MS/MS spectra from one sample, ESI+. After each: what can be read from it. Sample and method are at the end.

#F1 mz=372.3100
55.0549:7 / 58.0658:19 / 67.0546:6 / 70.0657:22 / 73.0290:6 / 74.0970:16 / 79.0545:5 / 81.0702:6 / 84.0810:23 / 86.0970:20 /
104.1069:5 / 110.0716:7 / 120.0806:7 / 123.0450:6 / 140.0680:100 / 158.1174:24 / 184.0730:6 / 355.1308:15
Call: Ion formula probably C21H42NO4+. Eluted at 196 s.
Peak formulas, by exact mass: 55.0549 C4H7+; 58.0658 C3H8N+; 67.0546 C5H7+; 70.0657 C4H8N+; 73.0290 C3H5O2+; 74.0970 C4H12N+; 79.0545 C6H7+; 81.0702 C6H9+; 84.0810 C5H10N+; 86.0970 C5H12N+; 104.1069 C5H14NO+; 120.0806 C8H10N+; 123.0450 C7H7O2+; 158.1174 C8H16NO2+

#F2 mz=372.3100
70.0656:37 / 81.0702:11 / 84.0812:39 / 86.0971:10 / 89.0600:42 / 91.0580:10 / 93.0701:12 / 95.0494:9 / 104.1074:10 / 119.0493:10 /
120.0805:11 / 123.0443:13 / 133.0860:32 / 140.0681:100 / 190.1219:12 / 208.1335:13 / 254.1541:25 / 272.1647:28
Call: Ion formula probably C21H42NO4+. A better scan would help confirm this. Eluted at 198 s.
Peak formulas, by exact mass: 70.0656 C4H8N+; 81.0702 C6H9+; 84.0812 C5H10N+; 86.0971 C5H12N+; 93.0701 C7H9+; 95.0494 C6H7O+; 104.1074 C5H14NO+; 119.0493 C8H7O+; 120.0805 C8H10N+; 123.0443 C7H7O2+; 190.1219 C12H16NO+

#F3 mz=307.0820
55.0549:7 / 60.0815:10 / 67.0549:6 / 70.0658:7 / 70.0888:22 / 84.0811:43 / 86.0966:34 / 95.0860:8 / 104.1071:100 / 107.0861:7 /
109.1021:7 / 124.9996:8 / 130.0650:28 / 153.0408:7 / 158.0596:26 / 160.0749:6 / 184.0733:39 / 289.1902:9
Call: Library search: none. Formula: undetermined. Small ions: 109.1021 C8H13+, 107.0861 C8H11+, 104.1071 C5H14NO+, 95.0860 C7H11+, 86.0966 C5H12N+, 84.0811 C5H10N+, 70.0658 C4H8N+, 67.0549 C5H7+, 60.0815 C3H10N+, 55.0549 C4H7+. Often a marker: 104.1071 (choline), 84.0811 (lysine or pipecolate immonium); isomers are possible. Eluted at 200 s.

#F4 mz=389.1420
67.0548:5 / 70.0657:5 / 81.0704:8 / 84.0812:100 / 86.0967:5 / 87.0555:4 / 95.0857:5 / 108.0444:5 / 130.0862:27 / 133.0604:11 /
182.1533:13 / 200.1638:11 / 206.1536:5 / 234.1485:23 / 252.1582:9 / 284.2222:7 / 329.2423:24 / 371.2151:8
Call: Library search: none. Formula: undetermined. Small ions: 95.0857 C7H11+, 84.0812 C5H10N+, 81.0704 C6H9+, 67.0548 C5H7+. Often a marker: 84.0812 (lysine or pipecolate immonium); isomers are possible. Eluted at 198 s.

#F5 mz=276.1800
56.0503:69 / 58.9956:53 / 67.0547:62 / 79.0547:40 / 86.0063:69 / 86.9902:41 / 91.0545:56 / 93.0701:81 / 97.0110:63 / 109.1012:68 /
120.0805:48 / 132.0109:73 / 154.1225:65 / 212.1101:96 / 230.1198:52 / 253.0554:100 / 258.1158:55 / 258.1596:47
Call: The ion is C13H26NO5+. A better scan would help confirm this. Eluted at 198 s.

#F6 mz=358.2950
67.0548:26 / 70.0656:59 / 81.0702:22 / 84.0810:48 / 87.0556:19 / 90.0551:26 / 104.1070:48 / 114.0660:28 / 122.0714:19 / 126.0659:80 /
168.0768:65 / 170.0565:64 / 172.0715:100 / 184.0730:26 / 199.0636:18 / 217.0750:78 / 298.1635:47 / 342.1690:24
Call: Ion formula probably C20H40NO4+. A better scan would help confirm this. Eluted at 201 s.

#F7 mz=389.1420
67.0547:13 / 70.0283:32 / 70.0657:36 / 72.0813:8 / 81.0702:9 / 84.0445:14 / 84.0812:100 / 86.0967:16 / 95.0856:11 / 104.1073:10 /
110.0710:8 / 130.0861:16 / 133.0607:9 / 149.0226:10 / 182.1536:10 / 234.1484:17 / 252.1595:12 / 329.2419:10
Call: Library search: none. Formula: undetermined. Small ions: 104.1073 C5H14NO+, 95.0856 C7H11+, 86.0967 C5H12N+, 84.0812 C5H10N+, 84.0445 C4H6NO+, 81.0702 C6H9+, 72.0813 C4H10N+, 70.0657 C4H8N+, 70.0283 C3H4NO+, 67.0547 C5H7+. Often a marker: 86.0967 (leucine or isoleucine immonium), 84.0812 (lysine or pipecolate immonium), 70.0657 (proline immonium); isomers are possible. Eluted at 197 s.

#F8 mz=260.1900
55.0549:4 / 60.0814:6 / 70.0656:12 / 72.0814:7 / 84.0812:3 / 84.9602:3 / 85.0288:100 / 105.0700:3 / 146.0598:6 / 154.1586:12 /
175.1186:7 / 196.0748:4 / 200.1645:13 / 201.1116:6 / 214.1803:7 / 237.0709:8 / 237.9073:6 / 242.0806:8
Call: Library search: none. Formula: undetermined. Small ions: 154.1586 C10H20N+, 72.0814 C4H10N+, 70.0656 C4H8N+, 60.0814 C3H10N+. Eluted at 198 s.

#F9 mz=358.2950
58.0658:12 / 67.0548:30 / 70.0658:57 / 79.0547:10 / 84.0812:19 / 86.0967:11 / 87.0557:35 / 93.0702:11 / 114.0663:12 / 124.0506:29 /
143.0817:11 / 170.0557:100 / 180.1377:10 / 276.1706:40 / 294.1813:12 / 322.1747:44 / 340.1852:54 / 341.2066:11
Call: Ion formula probably C20H40NO4+. A better scan would help confirm this. Eluted at 196 s.

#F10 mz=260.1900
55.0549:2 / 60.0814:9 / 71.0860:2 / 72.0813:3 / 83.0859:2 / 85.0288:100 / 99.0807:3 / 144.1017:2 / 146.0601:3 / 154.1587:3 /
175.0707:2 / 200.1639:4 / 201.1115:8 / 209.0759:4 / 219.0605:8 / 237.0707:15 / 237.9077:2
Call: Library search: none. Formula: undetermined. Small ions: 60.0814 C3H10N+. Eluted at 197 s.

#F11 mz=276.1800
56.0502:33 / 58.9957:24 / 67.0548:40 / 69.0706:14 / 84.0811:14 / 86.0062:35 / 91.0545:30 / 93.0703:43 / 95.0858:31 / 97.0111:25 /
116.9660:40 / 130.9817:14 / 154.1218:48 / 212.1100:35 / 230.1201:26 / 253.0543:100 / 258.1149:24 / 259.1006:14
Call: The ion is C13H26NO5+. A better scan would help confirm this. Eluted at 201 s.

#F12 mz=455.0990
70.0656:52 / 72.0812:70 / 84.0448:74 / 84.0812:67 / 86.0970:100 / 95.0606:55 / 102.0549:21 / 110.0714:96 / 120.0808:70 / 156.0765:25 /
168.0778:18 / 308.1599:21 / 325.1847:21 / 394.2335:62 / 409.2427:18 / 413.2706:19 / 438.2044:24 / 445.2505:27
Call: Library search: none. Formula: undetermined. Small ions: 102.0549 C4H8NO2+, 95.0606 C5H7N2+, 86.0970 C5H12N+, 84.0812 C5H10N+, 84.0448 C4H6NO+, 72.0812 C4H10N+, 70.0656 C4H8N+. Often a marker: 86.0970 (leucine or isoleucine immonium), 84.0812 (lysine or pipecolate immonium), 84.0448 (glutamate or glutamine fragment); isomers are possible. Eluted at 199 s.

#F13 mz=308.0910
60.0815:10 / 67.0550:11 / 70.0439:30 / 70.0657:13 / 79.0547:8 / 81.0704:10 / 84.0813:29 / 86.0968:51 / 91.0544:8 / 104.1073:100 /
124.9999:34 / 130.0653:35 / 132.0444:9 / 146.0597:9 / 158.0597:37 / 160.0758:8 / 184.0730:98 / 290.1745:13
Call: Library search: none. Tentative formulas, best first: C18H14NO4+ 0.58; C10H18N3O6S+ 0.10. Assuming C18H14NO4+: assigned ions: 160.0758 C10H10NO+, 158.0597 C10H8NO+, 146.0597 C9H8NO+, 132.0444 C8H6NO+, 130.0653 C9H8N+, 91.0544 C7H7+, 79.0547 C6H7+, 67.0550 C5H7+. Eluted at 197 s.

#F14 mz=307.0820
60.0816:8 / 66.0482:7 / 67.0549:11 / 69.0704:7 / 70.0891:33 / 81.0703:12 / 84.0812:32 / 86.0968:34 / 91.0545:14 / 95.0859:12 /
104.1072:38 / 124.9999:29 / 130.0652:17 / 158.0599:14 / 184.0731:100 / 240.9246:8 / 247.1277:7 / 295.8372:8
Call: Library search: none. Formula: undetermined. Small ions: 104.1072 C5H14NO+, 95.0859 C7H11+, 91.0545 C7H7+, 86.0968 C5H12N+, 84.0812 C5H10N+, 81.0703 C6H9+, 69.0704 C5H9+, 67.0549 C5H7+, 60.0816 C3H10N+. Often a marker: 104.1072 (choline), 84.0812 (lysine or pipecolate immonium); isomers are possible. Eluted at 197 s.

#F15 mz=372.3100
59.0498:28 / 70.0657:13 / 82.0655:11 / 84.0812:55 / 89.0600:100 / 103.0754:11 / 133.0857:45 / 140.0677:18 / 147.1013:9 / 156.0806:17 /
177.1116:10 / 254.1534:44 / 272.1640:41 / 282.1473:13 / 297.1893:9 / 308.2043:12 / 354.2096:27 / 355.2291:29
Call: Ion formula probably C21H42NO4+. Eluted at 199 s.
Peak formulas, by exact mass: 59.0498 C3H7O+; 70.0657 C4H8N+; 82.0655 C5H8N+; 84.0812 C5H10N+; 103.0754 C5H11O2+; 147.1013 C7H15O3+

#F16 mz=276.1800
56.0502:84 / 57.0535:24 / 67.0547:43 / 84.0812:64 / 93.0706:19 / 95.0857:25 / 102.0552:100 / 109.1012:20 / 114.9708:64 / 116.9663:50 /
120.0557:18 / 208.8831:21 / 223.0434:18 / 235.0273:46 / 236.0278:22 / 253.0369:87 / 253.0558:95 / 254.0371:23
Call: The ion is C13H26NO5+. A better scan would help confirm this. Eluted at 196 s.

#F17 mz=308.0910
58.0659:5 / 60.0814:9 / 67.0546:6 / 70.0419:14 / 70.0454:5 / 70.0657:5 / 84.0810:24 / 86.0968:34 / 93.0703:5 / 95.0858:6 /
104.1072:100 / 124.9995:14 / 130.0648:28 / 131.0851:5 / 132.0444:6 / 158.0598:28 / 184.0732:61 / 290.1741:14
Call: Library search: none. Tentative formulas, best first: C18H14NO4+ 0.60; C10H18N3O6S+ 0.17. Assuming C18H14NO4+: fragment formulas: 158.0598 C10H8NO+, 132.0444 C8H6NO+, 130.0648 C9H8N+, 67.0546 C5H7+. Eluted at 200 s.

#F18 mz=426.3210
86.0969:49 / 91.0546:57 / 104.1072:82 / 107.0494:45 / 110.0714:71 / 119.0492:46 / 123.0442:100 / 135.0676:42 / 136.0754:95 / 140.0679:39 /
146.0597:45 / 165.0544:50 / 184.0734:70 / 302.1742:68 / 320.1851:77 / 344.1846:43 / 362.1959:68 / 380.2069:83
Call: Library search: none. Formula: undetermined. Small ions: 104.1072 C5H14NO+, 91.0546 C7H7+, 86.0969 C5H12N+. Often a marker: 104.1072 (choline), 91.0546 (benzyl or tropylium); isomers are possible. Eluted at 201 s.

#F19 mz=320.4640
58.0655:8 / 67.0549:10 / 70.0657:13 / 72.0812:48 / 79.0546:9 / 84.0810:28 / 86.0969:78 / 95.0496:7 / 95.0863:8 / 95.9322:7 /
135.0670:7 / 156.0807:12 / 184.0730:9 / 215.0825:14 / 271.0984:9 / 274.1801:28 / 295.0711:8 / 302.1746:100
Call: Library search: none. Formula: undetermined. Small ions: 95.0863 C7H11+, 86.0969 C5H12N+, 84.0810 C5H10N+, 79.0546 C6H7+, 72.0812 C4H10N+, 70.0657 C4H8N+, 67.0549 C5H7+, 58.0655 C3H8N+. Often a marker: 84.0810 (lysine or pipecolate immonium); isomers are possible. Eluted at 200 s.

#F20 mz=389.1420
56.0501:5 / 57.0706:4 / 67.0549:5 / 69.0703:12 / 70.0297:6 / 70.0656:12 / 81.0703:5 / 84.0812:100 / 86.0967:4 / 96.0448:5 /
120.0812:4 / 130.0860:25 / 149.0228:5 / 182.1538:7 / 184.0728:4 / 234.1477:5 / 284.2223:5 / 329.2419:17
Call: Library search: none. Formula: undetermined. Small ions: 84.0812 C5H10N+, 70.0656 C4H8N+, 70.0297 C3H4NO+, 69.0703 C5H9+, 67.0549 C5H7+, 56.0501 C3H6N+. Often a marker: 84.0812 (lysine or pipecolate immonium); isomers are possible. Eluted at 200 s.

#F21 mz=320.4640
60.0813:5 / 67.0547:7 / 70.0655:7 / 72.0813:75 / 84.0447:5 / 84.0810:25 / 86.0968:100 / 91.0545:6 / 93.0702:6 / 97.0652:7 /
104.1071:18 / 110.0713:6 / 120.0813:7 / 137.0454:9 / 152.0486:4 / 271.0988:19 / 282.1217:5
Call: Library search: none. Formula: undetermined. Small ions: 120.0813 C8H10N+, 104.1071 C5H14NO+, 93.0702 C7H9+, 91.0545 C7H7+, 86.0968 C5H12N+, 84.0810 C5H10N+, 84.0447 C4H6NO+, 72.0813 C4H10N+, 70.0655 C4H8N+, 67.0547 C5H7+, 60.0813 C3H10N+. Often a marker: 104.1071 (choline), 86.0968 (leucine or isoleucine immonium), 84.0810 (lysine or pipecolate immonium); isomers are possible. Eluted at 198 s.

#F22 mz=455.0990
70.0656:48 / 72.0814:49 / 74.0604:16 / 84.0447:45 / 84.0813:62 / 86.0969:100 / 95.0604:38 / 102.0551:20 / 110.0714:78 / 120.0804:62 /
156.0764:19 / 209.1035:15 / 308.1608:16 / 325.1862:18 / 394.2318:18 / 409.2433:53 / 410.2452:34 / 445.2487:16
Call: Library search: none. Formula: undetermined. Small ions: 102.0551 C4H8NO2+, 95.0604 C5H7N2+, 86.0969 C5H12N+, 84.0813 C5H10N+, 84.0447 C4H6NO+, 74.0604 C3H8NO+, 72.0814 C4H10N+, 70.0656 C4H8N+. Often a marker: 84.0813 (lysine or pipecolate immonium), 84.0447 (glutamate or glutamine fragment), 70.0656 (proline immonium); isomers are possible. Eluted at 197 s.

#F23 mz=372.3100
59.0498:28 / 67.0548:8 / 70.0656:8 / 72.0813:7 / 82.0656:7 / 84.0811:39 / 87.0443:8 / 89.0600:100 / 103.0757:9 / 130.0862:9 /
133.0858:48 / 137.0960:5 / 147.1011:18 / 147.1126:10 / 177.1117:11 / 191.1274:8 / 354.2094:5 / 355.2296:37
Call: Ion formula probably C21H42NO4+. Eluted at 201 s.
Peak formulas, by exact mass: 59.0498 C3H7O+; 67.0548 C5H7+; 70.0656 C4H8N+; 72.0813 C4H10N+; 82.0656 C5H8N+; 84.0811 C5H10N+; 87.0443 C4H7O2+; 103.0757 C5H11O2+; 130.0862 C6H12NO2+; 137.0960 C9H13O+; 147.1011 C7H15O3+; 191.1274 C9H19O4+

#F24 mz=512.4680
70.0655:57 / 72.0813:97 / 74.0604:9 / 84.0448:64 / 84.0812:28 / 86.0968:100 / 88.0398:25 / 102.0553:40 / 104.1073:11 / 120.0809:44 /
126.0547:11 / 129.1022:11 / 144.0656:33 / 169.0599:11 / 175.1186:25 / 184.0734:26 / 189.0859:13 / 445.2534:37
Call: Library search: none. Tentative formulas, best first: C31H62NO4+ 0.43. Small ions: 120.0809 C8H10N+, 104.1073 C5H14NO+, 102.0553 C4H8NO2+, 88.0398 C3H6NO2+, 86.0968 C5H12N+, 84.0812 C5H10N+, 84.0448 C4H6NO+, 74.0604 C3H8NO+, 72.0813 C4H10N+, 70.0655 C4H8N+. Often a marker: 120.0809 (phenylalanine immonium), 84.0812 (lysine or pipecolate immonium), 84.0448 (glutamate or glutamine fragment); isomers are possible. Eluted at 198 s.

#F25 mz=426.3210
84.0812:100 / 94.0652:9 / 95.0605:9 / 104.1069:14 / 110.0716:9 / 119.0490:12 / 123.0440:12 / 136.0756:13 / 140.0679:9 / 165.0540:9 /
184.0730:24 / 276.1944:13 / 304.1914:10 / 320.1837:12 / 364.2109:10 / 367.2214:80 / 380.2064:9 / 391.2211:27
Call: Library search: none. Formula: undetermined. Small ions: 104.1069 C5H14NO+, 95.0605 C5H7N2+, 94.0652 C6H8N+, 84.0812 C5H10N+. Often a marker: 84.0812 (lysine or pipecolate immonium); isomers are possible. Eluted at 198 s.

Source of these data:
Species: Papio
Acquired on: Q Exactive
Preparation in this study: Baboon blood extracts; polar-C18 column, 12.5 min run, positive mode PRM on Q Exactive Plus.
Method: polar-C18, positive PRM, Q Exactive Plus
Material: blood
Dataset: Massive UTEP BB Pos PRM 04192019
